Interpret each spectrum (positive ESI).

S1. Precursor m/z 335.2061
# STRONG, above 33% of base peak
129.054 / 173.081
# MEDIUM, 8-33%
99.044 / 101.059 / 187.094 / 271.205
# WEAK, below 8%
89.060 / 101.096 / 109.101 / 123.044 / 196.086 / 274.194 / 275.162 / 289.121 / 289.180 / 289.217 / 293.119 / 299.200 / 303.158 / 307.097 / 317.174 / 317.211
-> C16H31O7+; most likely C16H30O7 as [M+H]+. No structure assigned. tR 463 s.
Possible structures for C16H30O7 [M+H]+ (probability): 6-[2-[2-(2-butoxyethoxy)ethoxy]ethoxy]-6-oxohexanoic acid, CCCCOCCOCCOCCOC(=O)CCCCC(=O)O 0.43; 6-[2-(4,4-diethoxybutoxy)ethoxy]-6-oxohexanoic acid, CCOC(CCCOCCOC(=O)CCCCC(=O)O)OCC 0.04; none of these 0.53
Annotated peaks: 173.081 C8H13O4+; 129.054 C6H9O3+; 123.044 C7H7O2+; 101.096 C6H13O+; 101.059 C5H9O2+; 99.044 C5H7O2+

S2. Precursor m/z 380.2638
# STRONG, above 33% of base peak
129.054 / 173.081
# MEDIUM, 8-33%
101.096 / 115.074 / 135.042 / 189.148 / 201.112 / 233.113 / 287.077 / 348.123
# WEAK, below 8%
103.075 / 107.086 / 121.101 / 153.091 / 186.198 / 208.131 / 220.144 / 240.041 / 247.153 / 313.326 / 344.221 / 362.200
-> C18H38NO7+; most likely C18H34O7 as [M+NH4]+. No structure assigned. A better scan would help confirm this. tR 464 s.
Possible structures for C18H34O7 [M+NH4]+ (probability): 6-[2-[2-(2-hexoxyethoxy)ethoxy]ethoxy]-6-oxohexanoic acid, CCCCCCOCCOCCOCCOC(=O)CCCCC(=O)O 0.09; 6-[1-(1,1-dibutoxyethoxy)ethoxy]-6-oxohexanoic acid, CCCCOC(C)(OCCCC)OC(C)OC(=O)CCCCC(=O)O 0.03; none of these 0.88
Annotated peaks: 247.153 C12H23O5+; 201.112 C10H17O4+; 189.148 C10H21O3+; 173.081 C8H13O4+; 153.091 C9H13O2+; 129.054 C6H9O3+; 121.101 C9H13+; 115.074 C6H11O2+; 107.086 C8H11+; 103.075 C5H11O2+; 101.096 C6H13O+

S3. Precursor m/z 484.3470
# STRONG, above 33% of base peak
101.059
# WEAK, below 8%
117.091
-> C23H50NO9+; most likely C23H46O9 as [M+NH4]+. No structure assigned. A better scan would help confirm this. tR 480 s.
Possible structures for C23H46O9 [M+NH4]+ (probability): CC(=O)OC(C)COC(C)COC(C)COC(C)COC(C)COC(C)COC(C)CO (in silico) 0.09; CC(=O)OCC(C)OCC(C)OCC(C)OCC(C)OCC(C)OCC(C)OCC(C)O (in silico) 0.08; none of these 0.83
Annotated peaks: 101.059 C5H9O2+

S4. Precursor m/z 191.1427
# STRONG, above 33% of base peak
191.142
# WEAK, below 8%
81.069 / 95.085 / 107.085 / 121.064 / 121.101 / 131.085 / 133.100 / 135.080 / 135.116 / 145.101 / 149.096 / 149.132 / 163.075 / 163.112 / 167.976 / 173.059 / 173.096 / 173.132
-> Ion formula C13H19O+; adduct and structure open. tR 484 s.
Annotated peaks: 191.142 C13H19O+ precursor; 173.132 C13H17+ (loss of H2O); 163.112 C11H15O+ (loss of C2H4); 149.132 C11H17+ (loss of C2H2O); 149.096 C10H13O+ (loss of C3H6); 145.101 C11H13+ (loss of C2H6O); 135.116 C10H15+ (loss of C3H4O); 135.080 C9H11O+ (loss of C4H8); 133.100 C10H13+ (loss of C3H6O); 131.085 C10H11+ (loss of C3H8O); 121.101 C9H13+ (loss of C4H6O); 121.064 C8H9O+ (loss of C5H10); 107.085 C8H11+ (loss of C5H8O); 95.085 C7H11+ (loss of C6H8O); 81.069 C6H9+

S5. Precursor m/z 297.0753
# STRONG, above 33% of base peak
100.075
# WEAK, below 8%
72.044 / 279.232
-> C10H21N2O2S3+; most likely C10H20N2O2S3 as [M+H]+. No structure assigned. This ion alone may not settle the call. tR 493 s.
Annotated peaks: 100.075 C5H10NO+; 72.044 C3H6NO+

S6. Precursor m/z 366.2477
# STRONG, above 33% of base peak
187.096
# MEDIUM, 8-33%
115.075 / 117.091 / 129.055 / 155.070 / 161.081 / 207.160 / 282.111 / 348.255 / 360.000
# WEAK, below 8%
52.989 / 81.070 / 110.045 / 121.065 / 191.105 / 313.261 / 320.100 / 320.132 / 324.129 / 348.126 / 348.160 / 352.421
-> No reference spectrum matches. Formula candidates: C17H36NO7+ (score 0.43, explains 40%). Low-mass fragments fit 155.070 C8H11O3+, 129.055 C6H9O3+, 117.091 C6H13O2+, 115.075 C6H11O2+, 81.070 C6H9+. tR 493 s.

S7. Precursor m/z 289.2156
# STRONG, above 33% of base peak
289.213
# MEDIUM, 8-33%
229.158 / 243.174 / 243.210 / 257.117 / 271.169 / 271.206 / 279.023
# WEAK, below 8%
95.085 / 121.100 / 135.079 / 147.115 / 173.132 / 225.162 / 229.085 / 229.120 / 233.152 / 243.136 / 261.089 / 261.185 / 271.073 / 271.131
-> Ion formula probably C19H29O2+. tR 497 s.
Annotated peaks: 289.213 C19H29O2+ precursor; 271.206 C19H27O+ (loss of H2O); 261.185 C17H25O2+ (loss of C2H4); 243.210 C18H27+ (loss of CH2O2); 243.174 C17H23O+ (loss of C2H6O); 233.152 C15H21O2+ (loss of C4H8); 229.158 C16H21O+ (loss of C3H8O); 225.162 C17H21+ (loss of C2H8O2); 173.132 C13H17+; 147.115 C11H15+; 135.079 C9H11O+; 121.100 C9H13+; 95.085 C7H11+

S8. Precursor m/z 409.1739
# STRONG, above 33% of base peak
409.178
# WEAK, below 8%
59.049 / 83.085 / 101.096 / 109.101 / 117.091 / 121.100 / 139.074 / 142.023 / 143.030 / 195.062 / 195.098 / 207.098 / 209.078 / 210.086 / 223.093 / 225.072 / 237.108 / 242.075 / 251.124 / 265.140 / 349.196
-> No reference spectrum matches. No formula scored well. Low-mass fragments fit 117.091 C6H13O2+, 109.101 C8H13+, 101.096 C6H13O+, 83.085 C6H11+. tR 507 s.

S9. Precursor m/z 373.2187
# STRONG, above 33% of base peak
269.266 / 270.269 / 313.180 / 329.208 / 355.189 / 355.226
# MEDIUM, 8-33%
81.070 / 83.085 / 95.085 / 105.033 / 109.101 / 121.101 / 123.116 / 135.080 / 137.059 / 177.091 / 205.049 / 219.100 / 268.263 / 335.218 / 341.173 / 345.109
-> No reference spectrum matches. No formula scored well. Low-mass fragments fit 137.059 C8H9O2+, 135.080 C9H11O+, 121.101 C9H13+, 109.101 C8H13+, 95.085 C7H11+, 83.085 C6H11+, 81.070 C6H9+. tR 509 s.

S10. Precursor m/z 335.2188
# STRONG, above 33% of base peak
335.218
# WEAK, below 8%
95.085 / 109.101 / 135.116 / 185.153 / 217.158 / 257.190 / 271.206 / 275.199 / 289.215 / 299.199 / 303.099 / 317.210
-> Ion formula probably C18H32NaO4+. A better scan would help confirm this. tR 518 s.

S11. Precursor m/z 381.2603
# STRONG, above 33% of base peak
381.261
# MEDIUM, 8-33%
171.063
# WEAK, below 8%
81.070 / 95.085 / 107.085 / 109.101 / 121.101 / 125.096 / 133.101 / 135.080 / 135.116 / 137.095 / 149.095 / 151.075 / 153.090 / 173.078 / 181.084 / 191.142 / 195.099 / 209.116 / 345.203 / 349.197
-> Ion formula probably C20H38NaO5+. A better scan would help confirm this. tR 519 s.
Annotated peaks: 381.261 C20H38NaO5+ precursor; 209.116 C12H17O3+; 195.099 C9H16NaO3+; 191.142 C13H19O+; 181.084 C8H14NaO3+; 173.078 C6H14NaO4+; 171.063 C6H12NaO4+; 153.090 C9H13O2+; 151.075 C9H11O2+; 149.095 C10H13O+; 137.095 C9H13O+; 135.116 C10H15+; 135.080 C9H11O+; 133.101 C10H13+; 125.096 C8H13O+; 121.101 C9H13+; 109.101 C8H13+; 107.085 C8H11+; 95.085 C7H11+; 81.070 C6H9+

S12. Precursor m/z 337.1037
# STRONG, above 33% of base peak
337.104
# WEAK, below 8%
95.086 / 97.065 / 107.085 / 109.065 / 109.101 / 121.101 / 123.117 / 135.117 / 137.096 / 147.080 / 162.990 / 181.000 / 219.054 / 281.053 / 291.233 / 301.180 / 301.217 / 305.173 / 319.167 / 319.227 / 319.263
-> Ion formula probably C18H18NaO5+. tR 531 s.

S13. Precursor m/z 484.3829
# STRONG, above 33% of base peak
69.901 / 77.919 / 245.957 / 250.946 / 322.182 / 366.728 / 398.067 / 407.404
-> Ion formula C24H54NO8+; adduct and structure open. A better scan would help confirm this. tR 538 s.

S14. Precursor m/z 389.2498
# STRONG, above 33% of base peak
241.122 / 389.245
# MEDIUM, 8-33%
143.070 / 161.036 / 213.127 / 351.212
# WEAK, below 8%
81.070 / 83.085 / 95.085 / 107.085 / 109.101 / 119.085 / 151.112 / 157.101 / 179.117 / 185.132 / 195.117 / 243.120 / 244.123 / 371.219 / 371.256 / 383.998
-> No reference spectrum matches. No formula scored well. Low-mass fragments fit 157.101 C12H13+, 151.112 C10H15O+, 143.070 C7H11O3+, 119.085 C9H11+, 109.101 C8H13+, 107.085 C8H11+, 95.085 C7H11+, 83.085 C6H11+, 81.070 C6H9+. tR 538 s.

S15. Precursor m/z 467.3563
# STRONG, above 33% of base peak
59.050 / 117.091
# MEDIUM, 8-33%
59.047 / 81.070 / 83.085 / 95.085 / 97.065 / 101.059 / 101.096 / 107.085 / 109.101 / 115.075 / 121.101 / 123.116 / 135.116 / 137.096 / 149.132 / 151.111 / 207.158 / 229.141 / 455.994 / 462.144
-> Ion formula probably C24H51O8+. This ion alone may not settle the call. tR 540 s.
Annotated peaks: 207.158 C10H23O4+; 151.111 C10H15O+; 149.132 C11H17+; 137.096 C9H13O+; 135.116 C10H15+; 123.116 C9H15+; 121.101 C9H13+; 117.091 C6H13O2+; 115.075 C6H11O2+; 109.101 C8H13+; 107.085 C8H11+; 101.096 C6H13O+; 101.059 C5H9O2+; 97.065 C6H9O+; 95.085 C7H11+; 83.085 C6H11+; 81.070 C6H9+; 59.050 C3H7O+

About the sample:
Source given for the study: environmental samples
Acquired on: LTQ Orbitrap Elite
Sample metadata: material: sea spray aerosol on filter
Dataset: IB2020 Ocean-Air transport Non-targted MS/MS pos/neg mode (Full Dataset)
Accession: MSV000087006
